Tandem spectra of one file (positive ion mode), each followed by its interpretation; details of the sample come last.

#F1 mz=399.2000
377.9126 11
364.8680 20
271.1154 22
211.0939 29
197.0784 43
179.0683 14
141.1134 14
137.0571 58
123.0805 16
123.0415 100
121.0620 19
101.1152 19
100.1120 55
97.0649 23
Small ions: 141.1134 C6H13N4+, 100.1120 C6H14N+, 97.0649 C6H9O+. tR 299 s.

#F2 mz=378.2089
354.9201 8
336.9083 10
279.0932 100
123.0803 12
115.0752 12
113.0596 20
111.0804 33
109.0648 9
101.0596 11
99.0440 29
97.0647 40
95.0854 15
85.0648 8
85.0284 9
Small ions: 115.0752 C6H11O2+, 113.0596 C6H9O2+, 111.0804 C7H11O+, 109.0648 C7H9O+, 101.0596 C5H9O2+, 99.0440 C5H7O2+, 97.0647 C6H9O+, 95.0854 C7H11+, 85.0648 C5H9O+, 85.0284 C4H5O2+. Candidate ion formulas, none certain: C21H32NO3S+ (89% of fragment height). tR 306 s.

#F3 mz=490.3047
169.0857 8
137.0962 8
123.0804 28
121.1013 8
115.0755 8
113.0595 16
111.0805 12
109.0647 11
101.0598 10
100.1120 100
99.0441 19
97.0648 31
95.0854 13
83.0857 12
Likely Tiropramide, CCCN(CCC)C(=O)C(Cc1ccc(OCCN(CC)CC)cc1)NC(=O)c1ccccc1 (C28H41N3O3, [M+Na]+). Estimated probability 0.83. tR 319 s.
Fragment ions: m/z 169.0857 C9H13O3+; m/z 137.0962 C9H13O+; m/z 121.1013 C9H13+; m/z 115.0755 C6H11O2+; m/z 113.0595 C6H9O2+; m/z 111.0805 C7H11O+; m/z 109.0647 C7H9O+; m/z 101.0598 C5H9O2+; m/z 100.1120 C6H14N+; m/z 99.0441 C5H7O2+; m/z 97.0648 C6H9O+; m/z 95.0854 C7H11+; m/z 83.0857 C6H11+

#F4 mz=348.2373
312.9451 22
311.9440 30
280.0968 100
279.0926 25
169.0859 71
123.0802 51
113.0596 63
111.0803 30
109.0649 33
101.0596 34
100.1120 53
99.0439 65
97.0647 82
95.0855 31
Small ions: 113.0596 C6H9O2+, 111.0803 C7H11O+, 109.0649 C7H9O+, 101.0596 C5H9O2+, 100.1120 C6H14N+, 99.0439 C5H7O2+, 97.0647 C6H9O+, 95.0855 C7H11+. tR 308 s.

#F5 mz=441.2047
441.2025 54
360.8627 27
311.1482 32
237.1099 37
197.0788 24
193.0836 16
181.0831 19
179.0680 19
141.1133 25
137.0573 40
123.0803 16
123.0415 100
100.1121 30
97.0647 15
Likely magnesium adduct ion: MgC17H34N2O8Na+. Estimated probability 0.56. tR 305 s.

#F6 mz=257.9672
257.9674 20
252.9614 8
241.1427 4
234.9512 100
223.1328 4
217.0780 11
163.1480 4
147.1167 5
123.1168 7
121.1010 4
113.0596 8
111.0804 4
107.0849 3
Unassigned. tR 299 s.

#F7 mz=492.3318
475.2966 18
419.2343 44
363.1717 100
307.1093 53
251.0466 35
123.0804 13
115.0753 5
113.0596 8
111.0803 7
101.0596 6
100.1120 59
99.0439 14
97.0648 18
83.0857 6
Small ions: 115.0753 C6H11O2+, 113.0596 C6H9O2+, 111.0803 C7H11O+, 101.0596 C5H9O2+, 100.1120 C6H14N+, 99.0439 C5H7O2+, 97.0648 C6H9O+, 83.0857 C6H11+. tR 303 s.

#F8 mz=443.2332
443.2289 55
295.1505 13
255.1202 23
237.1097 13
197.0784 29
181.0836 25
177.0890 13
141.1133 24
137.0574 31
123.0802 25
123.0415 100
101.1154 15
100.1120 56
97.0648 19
Small ions: 141.1133 C6H13N4+, 100.1120 C6H14N+, 97.0648 C6H9O+. tR 312 s.

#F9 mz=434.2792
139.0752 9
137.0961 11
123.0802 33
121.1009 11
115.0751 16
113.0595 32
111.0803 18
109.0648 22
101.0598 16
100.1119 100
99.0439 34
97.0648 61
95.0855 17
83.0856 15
Small ions: 137.0961 C9H13O+, 121.1009 C9H13+, 115.0751 C6H11O2+, 113.0595 C6H9O2+, 111.0803 C7H11O+, 109.0648 C7H9O+, 101.0598 C5H9O2+, 100.1119 C6H14N+, 99.0439 C5H7O2+, 97.0648 C6H9O+, 95.0855 C7H11+, 83.0856 C6H11+. tR 310 s.

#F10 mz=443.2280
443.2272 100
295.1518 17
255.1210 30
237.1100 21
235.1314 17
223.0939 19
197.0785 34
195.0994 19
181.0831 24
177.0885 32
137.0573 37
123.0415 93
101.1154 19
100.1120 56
Small ions: 100.1120 C6H14N+. tR 296 s.

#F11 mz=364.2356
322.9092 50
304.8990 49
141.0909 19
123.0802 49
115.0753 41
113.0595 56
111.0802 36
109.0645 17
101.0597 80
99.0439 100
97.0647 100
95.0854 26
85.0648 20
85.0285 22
Small ions: 141.0909 C8H13O2+, 115.0753 C6H11O2+, 113.0595 C6H9O2+, 111.0802 C7H11O+, 101.0597 C5H9O2+, 99.0439 C5H7O2+, 97.0647 C6H9O+, 95.0854 C7H11+, 85.0648 C5H9O+, 85.0285 C4H5O2+. tR 309 s.

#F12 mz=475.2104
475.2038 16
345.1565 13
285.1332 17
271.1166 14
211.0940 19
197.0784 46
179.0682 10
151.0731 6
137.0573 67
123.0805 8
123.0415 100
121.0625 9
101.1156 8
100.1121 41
Small ions: 100.1121 C6H14N+. tR 289 s.

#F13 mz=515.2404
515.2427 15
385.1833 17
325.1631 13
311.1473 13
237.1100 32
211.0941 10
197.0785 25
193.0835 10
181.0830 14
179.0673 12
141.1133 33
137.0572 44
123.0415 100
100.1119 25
Small ions: 141.1133 C6H13N4+, 100.1119 C6H14N+. tR 324 s.

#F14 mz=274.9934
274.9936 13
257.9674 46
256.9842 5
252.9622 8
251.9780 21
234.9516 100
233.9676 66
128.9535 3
Reads as inorganic or metal-containing ion. Estimated probability 0.80. tR 304 s.

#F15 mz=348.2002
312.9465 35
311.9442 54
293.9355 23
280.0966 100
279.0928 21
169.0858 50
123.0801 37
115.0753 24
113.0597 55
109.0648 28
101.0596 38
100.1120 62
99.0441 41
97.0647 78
Ion formula C16H30NO7+; adduct and structure open. Estimated probability 0.93. tR 302 s.
Fragment ions: m/z 169.0858 C9H13O3+; m/z 115.0753 C6H11O2+; m/z 113.0597 C6H9O2+; m/z 109.0648 C7H9O+; m/z 101.0596 C5H9O2+; m/z 99.0441 C5H7O2+; m/z 97.0647 C6H9O+

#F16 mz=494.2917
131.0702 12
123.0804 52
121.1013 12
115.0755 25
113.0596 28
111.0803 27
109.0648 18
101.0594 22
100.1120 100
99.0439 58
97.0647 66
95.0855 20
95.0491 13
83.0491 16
Small ions: 131.0702 C6H11O3+, 121.1013 C9H13+, 115.0755 C6H11O2+, 113.0596 C6H9O2+, 111.0803 C7H11O+, 109.0648 C7H9O+, 100.1120 C6H14N+, 99.0439 C5H7O2+, 97.0647 C6H9O+, 95.0855 C7H11+, 95.0491 C6H7O+, 83.0491 C5H7O+. Candidate ion formulas, none certain: C30H40NO5+ (100% of fragment height). tR 307 s.

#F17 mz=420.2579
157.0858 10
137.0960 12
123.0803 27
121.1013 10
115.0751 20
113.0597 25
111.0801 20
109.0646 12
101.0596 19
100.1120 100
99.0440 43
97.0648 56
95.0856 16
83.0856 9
Best ion formula, uncertain: C20H38NO8+. Estimated probability 0.79. tR 301 s.
Fragment ions: m/z 157.0858 C8H13O3+; m/z 137.0960 C9H13O+; m/z 121.1013 C9H13+; m/z 115.0751 C6H11O2+; m/z 113.0597 C6H9O2+; m/z 111.0801 C7H11O+; m/z 109.0646 C7H9O+; m/z 101.0596 C5H9O2+; m/z 99.0440 C5H7O2+; m/z 97.0648 C6H9O+; m/z 95.0856 C7H11+; m/z 83.0856 C6H11+

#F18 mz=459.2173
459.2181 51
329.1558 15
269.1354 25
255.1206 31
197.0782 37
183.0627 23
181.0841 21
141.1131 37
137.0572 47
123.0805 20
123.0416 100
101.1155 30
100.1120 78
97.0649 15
Likely magnesium adduct ion: MgC16H38N3O8Cl+. Estimated probability 0.57. tR 318 s.

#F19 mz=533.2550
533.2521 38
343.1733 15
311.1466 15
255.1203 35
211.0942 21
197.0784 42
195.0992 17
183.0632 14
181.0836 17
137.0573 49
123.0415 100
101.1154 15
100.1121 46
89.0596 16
Small ions: 100.1121 C6H14N+, 89.0596 C4H9O2+. tR 296 s.

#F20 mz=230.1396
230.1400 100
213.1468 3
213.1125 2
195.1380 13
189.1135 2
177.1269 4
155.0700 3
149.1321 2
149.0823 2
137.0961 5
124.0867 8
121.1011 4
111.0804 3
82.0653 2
Best ion formula, uncertain: C12H16N5+. The call may need more than this one scan. tR 297 s.

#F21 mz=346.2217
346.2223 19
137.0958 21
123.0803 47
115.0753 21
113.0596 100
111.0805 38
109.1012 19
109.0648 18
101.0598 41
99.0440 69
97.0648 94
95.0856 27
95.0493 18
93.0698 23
Ion C17H32NO6+, likely [M+NH4]+ of C17H28O6; structure open. Estimated probability 0.87. tR 313 s.
Fragment ions: m/z 346.2223 C17H32NO6+ precursor; m/z 137.0958 C9H13O+; m/z 115.0753 C6H11O2+; m/z 113.0596 C6H9O2+; m/z 111.0805 C7H11O+; m/z 109.1012 C8H13+; m/z 109.0648 C7H9O+; m/z 101.0598 C5H9O2+; m/z 99.0440 C5H7O2+; m/z 97.0648 C6H9O+; m/z 95.0856 C7H11+; m/z 95.0493 C6H7O+; m/z 93.0698 C7H9+

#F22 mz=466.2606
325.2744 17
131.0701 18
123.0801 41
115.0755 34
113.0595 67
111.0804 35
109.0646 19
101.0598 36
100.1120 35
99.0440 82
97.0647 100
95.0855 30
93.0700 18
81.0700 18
Small ions: 131.0701 C6H11O3+, 115.0755 C6H11O2+, 113.0595 C6H9O2+, 111.0804 C7H11O+, 109.0646 C7H9O+, 101.0598 C5H9O2+, 100.1120 C6H14N+, 99.0440 C5H7O2+, 97.0647 C6H9O+, 95.0855 C7H11+, 93.0700 C7H9+, 81.0700 C6H9+. Candidate ion formulas, none certain: C25H40NO5S+ (100% of fragment height); C28H36NO5+ (96% of fragment height). tR 312 s.

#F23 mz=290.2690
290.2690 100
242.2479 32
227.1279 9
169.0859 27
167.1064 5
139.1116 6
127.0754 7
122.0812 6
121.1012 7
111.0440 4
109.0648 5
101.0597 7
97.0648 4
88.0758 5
Ion C16H36NO3+, likely [M+H]+ of C16H35NO3; structure open. Estimated probability 0.82. tR 318 s.
Candidates for C16H35NO3 [M+H]+, with the chance of each: N,N-bis(2-hydroxyethyl)dodecan-1-amine oxide, CCCCCCCCCCCC[N+]([O-])(CCO)CCO: 20%; none of these: 80%
Fragment ions: m/z 290.2690 C16H36NO3+ precursor; m/z 242.2479 C15H32NO+ (CH4O2 lost); m/z 139.1116 C9H15O+; m/z 127.0754 C7H11O2+; m/z 122.0812 C4H12NO3+; m/z 121.1012 C9H13+; m/z 109.0648 C7H9O+; m/z 101.0597 C5H9O2+; m/z 97.0648 C6H9O+; m/z 88.0758 C4H10NO+

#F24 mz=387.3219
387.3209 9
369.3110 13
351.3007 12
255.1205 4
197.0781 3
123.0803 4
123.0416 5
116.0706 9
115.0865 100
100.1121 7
Tentatively 3-hydroxyhexadecanoyl ornithine, CCCCCCCCCCCCCC(O)CC(=O)NC(CCCN)C(=O)O or a related isomer (C21H42N2O4, [M+H]+). Likely class: Carboxylic acids and derivatives. Estimated probability 0.61. tR 307 s.
Candidates for C21H42N2O4 [M+H]+, with the chance of each: 3-hydroxyhexadecanoyl ornithine, CCCCCCCCCCCCCC(O)CC(=O)NC(CCCN)C(=O)O: 61%; none of these: 39%
Fragment ions: m/z 387.3209 C21H43N2O4+ precursor; m/z 369.3110 C21H41N2O3+ (H2O lost); m/z 351.3007 C21H39N2O2+ (2 H2O lost); m/z 116.0706 C5H10NO2+; m/z 115.0865 C5H11N2O+; m/z 100.1121 C6H14N+

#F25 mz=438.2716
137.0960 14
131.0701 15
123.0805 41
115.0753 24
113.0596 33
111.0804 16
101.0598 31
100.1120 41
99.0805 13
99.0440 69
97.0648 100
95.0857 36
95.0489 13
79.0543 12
Best ion formula, uncertain: C20H40NO9+. Estimated probability 0.80. tR 286 s.
Fragment ions: m/z 137.0960 C9H13O+; m/z 131.0701 C6H11O3+; m/z 115.0753 C6H11O2+; m/z 113.0596 C6H9O2+; m/z 111.0804 C7H11O+; m/z 101.0598 C5H9O2+; m/z 99.0805 C6H11O+; m/z 99.0440 C5H7O2+; m/z 97.0648 C6H9O+; m/z 95.0857 C7H11+; m/z 95.0489 C6H7O+; m/z 79.0543 C6H7+

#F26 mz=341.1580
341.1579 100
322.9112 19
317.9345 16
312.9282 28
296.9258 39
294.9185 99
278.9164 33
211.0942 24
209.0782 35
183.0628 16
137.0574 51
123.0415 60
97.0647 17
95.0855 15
Best ion formula, uncertain: C15H26NaO7+. A better scan would help confirm this. tR 291 s.

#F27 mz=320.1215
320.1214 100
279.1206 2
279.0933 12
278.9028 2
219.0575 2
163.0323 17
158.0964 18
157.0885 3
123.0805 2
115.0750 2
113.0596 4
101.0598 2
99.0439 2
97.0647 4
Small ions: 113.0596 C6H9O2+, 101.0598 C5H9O2+, 99.0439 C5H7O2+, 97.0647 C6H9O+. tR 314 s.

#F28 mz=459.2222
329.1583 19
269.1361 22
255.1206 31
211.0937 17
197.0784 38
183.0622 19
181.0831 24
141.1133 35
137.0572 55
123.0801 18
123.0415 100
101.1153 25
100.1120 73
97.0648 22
Likely magnesium adduct ion: MgC16H38N3O8Cl+. Estimated probability 0.57. tR 318 s.

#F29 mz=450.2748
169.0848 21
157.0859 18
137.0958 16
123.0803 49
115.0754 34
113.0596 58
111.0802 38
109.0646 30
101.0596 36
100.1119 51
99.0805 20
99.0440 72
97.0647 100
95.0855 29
Candidate ion formulas, none certain: C27H36N3O3+ (100% of fragment height). The first would be C27H35N3O3 as [M+H]+. Under C27H36N3O3+: fragment formulas: 157.0859 C8H13O3+, 137.0958 C9H13O+, 115.0754 C6H11O2+, 113.0596 C6H9O2+, 111.0802 C7H11O+, 109.0646 C7H9O+, 101.0596 C5H9O2+, 100.1119 C6H14N+, 99.0805 C6H11O+, 99.0440 C5H7O2+, 97.0647 C6H9O+, 95.0855 C7H11+. tR 309 s.

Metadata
Mass spectrometer: Q Exactive
Study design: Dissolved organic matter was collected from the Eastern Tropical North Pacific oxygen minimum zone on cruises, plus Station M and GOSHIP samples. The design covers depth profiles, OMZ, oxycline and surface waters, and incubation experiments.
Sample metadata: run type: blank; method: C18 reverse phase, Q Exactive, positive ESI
Project: Lab ETNP 2017 and 2018
Repository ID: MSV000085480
